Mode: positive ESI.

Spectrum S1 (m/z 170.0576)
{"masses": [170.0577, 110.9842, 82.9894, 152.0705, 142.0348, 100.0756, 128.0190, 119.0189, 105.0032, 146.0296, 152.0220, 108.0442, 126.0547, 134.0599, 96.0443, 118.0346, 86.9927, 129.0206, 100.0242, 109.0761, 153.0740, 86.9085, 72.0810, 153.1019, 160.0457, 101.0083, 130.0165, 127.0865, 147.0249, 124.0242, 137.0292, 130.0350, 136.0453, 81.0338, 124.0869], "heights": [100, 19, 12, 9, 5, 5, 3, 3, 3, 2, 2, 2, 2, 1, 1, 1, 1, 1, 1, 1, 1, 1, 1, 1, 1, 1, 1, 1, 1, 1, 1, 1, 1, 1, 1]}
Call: Ion C6H13KNO2+, likely [M+K]+ of C6H13NO2; structure open. Another ion of the same compound would help confirm this. Observed at 0.3 min.
Fragment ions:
170.0577 C6H13KNO2+ (precursor)
110.9842 C3H4KO2+ (C3H9N lost)
100.0756 C5H10NO+ (CH3KO lost)
82.9894 C2H4KO+ (C4H9NO lost)

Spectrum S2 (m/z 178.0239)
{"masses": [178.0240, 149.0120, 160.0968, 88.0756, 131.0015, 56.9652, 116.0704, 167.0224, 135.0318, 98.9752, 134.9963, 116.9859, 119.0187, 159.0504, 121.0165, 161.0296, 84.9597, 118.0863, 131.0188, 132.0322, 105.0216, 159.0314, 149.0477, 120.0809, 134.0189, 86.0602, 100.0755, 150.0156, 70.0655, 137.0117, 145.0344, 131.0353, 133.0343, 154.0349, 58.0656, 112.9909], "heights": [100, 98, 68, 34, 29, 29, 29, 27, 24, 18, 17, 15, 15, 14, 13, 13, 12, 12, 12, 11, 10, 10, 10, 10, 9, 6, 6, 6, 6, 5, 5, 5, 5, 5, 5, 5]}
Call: Formula: undetermined. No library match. Observed at 0.3 min.

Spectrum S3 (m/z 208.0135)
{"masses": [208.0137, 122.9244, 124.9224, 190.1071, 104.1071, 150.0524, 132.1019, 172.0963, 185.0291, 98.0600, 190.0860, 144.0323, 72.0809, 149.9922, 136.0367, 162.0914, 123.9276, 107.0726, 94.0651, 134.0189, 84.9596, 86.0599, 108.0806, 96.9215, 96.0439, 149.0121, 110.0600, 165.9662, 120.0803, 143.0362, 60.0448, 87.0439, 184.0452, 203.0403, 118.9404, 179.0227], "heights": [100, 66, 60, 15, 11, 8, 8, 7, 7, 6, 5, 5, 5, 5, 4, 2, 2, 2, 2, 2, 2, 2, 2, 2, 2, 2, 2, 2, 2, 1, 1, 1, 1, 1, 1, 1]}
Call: Reads as inorganic or metal-containing ion. This scan alone may not settle the call. Observed at 0.3 min.

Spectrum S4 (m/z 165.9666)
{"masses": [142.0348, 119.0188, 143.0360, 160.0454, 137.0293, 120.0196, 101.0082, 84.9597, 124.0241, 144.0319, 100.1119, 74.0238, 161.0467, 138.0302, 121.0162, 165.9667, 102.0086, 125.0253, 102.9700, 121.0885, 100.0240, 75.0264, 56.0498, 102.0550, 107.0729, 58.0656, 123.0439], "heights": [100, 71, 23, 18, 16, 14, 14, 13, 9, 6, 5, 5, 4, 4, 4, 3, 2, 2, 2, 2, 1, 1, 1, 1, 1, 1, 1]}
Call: Formula: undetermined. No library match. Observed at 0.3 min.

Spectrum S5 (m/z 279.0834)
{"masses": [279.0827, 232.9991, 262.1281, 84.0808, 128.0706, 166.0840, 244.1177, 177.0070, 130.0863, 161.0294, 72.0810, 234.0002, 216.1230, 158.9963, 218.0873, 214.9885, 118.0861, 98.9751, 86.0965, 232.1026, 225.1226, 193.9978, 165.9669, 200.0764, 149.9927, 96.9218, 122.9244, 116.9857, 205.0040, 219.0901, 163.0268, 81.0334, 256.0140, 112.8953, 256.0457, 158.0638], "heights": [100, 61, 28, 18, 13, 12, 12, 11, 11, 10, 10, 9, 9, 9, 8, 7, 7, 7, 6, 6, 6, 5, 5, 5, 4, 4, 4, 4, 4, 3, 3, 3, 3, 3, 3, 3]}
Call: By mass alone: 130.0863 C6H12NO2+, 128.0706 C6H10NO2+, 118.0861 C5H12NO2+, 86.0965 C5H12N+, 84.0808 C5H10N+, 72.0810 C4H10N+. Formula: undetermined. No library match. Observed at 0.3 min.

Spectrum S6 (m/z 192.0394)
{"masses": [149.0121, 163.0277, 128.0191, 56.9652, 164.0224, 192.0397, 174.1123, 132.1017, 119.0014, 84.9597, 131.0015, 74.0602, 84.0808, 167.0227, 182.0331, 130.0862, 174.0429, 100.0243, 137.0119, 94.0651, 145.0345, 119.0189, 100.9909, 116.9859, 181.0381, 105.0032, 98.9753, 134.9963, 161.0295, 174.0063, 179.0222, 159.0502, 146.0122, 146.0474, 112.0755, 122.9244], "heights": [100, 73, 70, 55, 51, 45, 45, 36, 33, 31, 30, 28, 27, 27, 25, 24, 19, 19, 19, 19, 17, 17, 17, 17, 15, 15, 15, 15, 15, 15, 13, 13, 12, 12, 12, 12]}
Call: Formula: undetermined. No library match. Observed at 0.3 min.

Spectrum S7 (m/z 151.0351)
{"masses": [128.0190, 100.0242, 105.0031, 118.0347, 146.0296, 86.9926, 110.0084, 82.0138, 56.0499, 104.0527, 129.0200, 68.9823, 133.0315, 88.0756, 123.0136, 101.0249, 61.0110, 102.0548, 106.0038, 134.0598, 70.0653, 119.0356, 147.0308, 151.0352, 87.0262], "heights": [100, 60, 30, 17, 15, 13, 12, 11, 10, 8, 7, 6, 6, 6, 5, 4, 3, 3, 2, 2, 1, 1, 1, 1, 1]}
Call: Reads as magnesium adduct ion (MgC5H7N2O2+). Observed at 0.3 min.

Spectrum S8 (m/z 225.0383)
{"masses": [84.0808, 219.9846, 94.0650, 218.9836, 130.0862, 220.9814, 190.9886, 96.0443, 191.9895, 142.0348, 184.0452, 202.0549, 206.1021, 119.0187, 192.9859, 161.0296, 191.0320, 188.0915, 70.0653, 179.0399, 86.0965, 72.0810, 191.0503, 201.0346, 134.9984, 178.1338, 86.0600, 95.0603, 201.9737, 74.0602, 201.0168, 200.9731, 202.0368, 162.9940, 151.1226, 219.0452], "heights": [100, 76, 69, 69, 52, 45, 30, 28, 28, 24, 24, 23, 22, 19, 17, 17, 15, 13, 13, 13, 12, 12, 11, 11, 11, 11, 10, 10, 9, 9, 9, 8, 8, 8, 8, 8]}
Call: Precursor loses H2S to 191.0503. By mass alone: 74.0602 C3H8NO+. Formula: undetermined. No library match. Observed at 0.3 min.

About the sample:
Sample origin: Homo sapiens
Acquired on: Q Exactive
Study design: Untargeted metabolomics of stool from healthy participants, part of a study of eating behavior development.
Clinical group: healthy
Method: C18 RP-UHPLC, Q Exactive, positive mode
Extract: ethanol-water (9:1)
Material: stool
Project: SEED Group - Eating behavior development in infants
